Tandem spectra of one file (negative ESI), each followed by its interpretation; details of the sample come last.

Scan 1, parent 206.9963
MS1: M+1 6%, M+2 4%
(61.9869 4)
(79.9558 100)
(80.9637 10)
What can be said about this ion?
Tentative composition C6H7O6S-. Some main peaks are unassigned, so the spectrum may be mixed. RT = 167 s CE 60.

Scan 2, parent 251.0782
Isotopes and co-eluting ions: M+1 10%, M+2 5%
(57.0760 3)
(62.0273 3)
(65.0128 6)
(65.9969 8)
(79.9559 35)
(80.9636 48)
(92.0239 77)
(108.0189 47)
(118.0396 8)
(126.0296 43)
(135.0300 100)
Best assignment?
Likely formula C10H12N4O4 ([M-H]-, ion C10H11N4O4-). The call may need more than this one scan. Confidence 0.70. RT = 169 s CE 60.
Candidates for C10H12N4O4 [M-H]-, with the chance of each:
- Deoxyinosine, O=c1[nH]cnc2c1ncn2C1CC(O)C(CO)O1: 47%
- none of these: 53%

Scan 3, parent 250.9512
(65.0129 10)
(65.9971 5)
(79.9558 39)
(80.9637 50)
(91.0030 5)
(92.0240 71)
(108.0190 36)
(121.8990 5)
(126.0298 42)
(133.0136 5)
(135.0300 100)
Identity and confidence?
Reads as inorganic or metal-containing ion. A better scan would help confirm this. Confidence 0.78. The spectrum may be mixed. RT = 167 s CE 60.

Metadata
Species: Rattus norvegicus
Acquired on: Thermo Q Exactive Orbitrap
Preparation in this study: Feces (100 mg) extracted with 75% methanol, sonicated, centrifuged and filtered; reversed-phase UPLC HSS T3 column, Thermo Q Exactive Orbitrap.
Sample metadata: treatment: Rhododendron molle extract; health: CCl4-induced liver fibrosis; time: 2 weeks; dose: 0.315 g/kg body weight; material: feces
Study: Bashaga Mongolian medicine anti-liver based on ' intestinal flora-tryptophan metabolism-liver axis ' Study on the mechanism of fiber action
